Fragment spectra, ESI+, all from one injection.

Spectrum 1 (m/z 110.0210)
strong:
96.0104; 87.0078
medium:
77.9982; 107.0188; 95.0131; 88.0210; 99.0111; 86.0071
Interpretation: Probably not a sample metabolite as such: magnesium adduct ion, MgC2H7O2Na+. Eluted at 0.5 min.

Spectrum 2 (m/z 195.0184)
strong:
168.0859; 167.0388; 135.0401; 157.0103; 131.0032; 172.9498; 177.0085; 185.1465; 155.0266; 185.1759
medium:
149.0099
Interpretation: Mass differences fit H2O to 177.0085, CH2O2 + H2O to 131.0032. No formula scored well. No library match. Eluted at 6.2 min.

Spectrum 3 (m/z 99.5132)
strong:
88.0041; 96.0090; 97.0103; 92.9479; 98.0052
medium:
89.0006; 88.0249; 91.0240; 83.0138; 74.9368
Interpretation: No formula scored well. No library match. Eluted at 9.5 min.

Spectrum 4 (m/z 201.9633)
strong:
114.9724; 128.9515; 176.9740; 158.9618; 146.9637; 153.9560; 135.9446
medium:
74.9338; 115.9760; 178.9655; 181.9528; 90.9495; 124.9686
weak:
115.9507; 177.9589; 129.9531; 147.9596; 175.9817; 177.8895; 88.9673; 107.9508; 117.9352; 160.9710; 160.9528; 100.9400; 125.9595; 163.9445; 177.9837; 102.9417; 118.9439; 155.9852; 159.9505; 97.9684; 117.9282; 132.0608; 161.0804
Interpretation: Likely inorganic or metal-containing ion. Eluted at 15.0 min.

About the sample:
MS platform: maXis
Study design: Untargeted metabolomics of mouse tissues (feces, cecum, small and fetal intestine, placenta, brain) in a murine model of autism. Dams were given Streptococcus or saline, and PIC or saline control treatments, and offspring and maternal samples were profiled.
Sample: run type: blank
Data set: CalTech murine model autism study
